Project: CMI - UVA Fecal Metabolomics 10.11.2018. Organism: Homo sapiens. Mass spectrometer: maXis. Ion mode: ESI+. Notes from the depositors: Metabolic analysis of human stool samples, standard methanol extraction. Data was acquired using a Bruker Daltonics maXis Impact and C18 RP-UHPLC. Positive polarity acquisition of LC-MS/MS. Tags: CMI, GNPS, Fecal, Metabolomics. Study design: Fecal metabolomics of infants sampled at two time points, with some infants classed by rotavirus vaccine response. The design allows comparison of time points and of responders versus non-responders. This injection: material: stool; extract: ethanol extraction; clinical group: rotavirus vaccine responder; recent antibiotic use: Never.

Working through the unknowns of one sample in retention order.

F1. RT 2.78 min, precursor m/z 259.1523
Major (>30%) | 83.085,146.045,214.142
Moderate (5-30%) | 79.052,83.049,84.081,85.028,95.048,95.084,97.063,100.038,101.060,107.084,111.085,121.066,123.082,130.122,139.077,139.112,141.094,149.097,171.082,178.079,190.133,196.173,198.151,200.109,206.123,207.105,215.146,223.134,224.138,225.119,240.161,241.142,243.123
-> Precursor loses H2O to 241.142. Fragments with one fitting formula: 84.081 C5H10N+, 83.085 C6H11+. Formula: undetermined. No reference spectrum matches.

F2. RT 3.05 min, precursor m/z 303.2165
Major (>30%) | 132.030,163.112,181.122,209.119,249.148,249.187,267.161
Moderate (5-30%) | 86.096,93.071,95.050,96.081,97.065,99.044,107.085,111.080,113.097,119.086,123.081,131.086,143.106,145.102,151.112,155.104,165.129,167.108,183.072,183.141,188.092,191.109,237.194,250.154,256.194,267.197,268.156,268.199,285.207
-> Fragments with one fitting formula: 131.086 C10H11+, 119.086 C9H11+, 99.044 C5H7O2+, 97.065 C6H9O+, 96.081 C6H10N+, 86.096 C5H12N+. Formula: undetermined. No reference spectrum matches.

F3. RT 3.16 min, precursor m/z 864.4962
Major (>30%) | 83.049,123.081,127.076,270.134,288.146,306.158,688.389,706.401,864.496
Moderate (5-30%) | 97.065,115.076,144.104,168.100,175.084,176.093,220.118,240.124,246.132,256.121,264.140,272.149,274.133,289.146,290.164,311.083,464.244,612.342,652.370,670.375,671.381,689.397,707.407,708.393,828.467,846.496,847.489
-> Fragments with one fitting formula: 123.081 C8H11O+, 115.076 C6H11O2+. Formula: undetermined. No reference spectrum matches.

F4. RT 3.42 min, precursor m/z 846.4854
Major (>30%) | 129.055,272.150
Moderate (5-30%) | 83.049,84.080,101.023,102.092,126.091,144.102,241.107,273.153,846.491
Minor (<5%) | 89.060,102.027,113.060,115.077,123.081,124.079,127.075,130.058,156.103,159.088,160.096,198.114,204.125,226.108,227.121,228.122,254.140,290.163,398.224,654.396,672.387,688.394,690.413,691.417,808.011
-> Fragments with one fitting formula: 144.102 C7H14NO2+, 129.055 C6H9O3+, 102.092 C5H12NO+, 101.023 C4H5O3+. Formula: undetermined. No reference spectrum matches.

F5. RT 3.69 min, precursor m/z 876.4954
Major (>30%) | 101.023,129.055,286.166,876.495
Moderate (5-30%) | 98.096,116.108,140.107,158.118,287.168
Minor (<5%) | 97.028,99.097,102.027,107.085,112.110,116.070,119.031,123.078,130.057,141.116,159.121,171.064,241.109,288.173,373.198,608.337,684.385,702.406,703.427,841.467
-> Fragments with one fitting formula: 158.118 C8H16NO2+, 129.055 C6H9O3+, 116.108 C6H14NO+, 101.023 C4H5O3+, 98.096 C6H12N+. Formula: undetermined. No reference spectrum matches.

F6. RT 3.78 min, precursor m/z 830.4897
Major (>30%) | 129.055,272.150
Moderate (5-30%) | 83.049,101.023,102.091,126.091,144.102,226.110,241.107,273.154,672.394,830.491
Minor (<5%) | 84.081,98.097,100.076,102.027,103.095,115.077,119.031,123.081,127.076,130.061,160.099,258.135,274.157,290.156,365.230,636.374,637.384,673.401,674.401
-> Fragments with one fitting formula: 129.055 C6H9O3+, 126.091 C7H12NO+, 101.023 C4H5O3+, 83.049 C5H7O+. Formula: undetermined. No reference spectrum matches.

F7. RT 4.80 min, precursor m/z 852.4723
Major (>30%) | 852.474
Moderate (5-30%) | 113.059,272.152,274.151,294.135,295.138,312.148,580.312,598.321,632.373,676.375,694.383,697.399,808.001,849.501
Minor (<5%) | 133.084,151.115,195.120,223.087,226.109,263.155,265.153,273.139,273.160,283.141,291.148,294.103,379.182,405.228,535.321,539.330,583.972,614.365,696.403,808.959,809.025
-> Best ion formula, uncertain: C42H71NNaO15+. Another ion of the same compound would help confirm this.

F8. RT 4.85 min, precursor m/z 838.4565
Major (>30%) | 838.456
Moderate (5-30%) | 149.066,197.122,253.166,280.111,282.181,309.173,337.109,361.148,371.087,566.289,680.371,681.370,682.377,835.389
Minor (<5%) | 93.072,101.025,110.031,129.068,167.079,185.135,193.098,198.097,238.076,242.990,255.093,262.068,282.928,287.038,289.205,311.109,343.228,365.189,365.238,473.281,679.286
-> Formula: undetermined. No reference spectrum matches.

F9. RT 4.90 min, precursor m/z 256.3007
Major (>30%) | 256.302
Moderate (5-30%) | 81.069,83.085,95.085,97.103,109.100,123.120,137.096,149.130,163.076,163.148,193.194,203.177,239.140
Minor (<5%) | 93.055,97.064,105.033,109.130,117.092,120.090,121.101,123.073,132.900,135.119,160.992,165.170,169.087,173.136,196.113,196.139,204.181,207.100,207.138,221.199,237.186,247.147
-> Formula: undetermined. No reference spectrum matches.

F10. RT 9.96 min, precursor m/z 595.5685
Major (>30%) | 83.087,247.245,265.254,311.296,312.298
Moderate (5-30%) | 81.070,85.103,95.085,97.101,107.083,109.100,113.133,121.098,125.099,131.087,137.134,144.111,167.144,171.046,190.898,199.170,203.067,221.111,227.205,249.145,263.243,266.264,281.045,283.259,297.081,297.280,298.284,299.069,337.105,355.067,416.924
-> Best ion formula, uncertain: C38H75O4+.
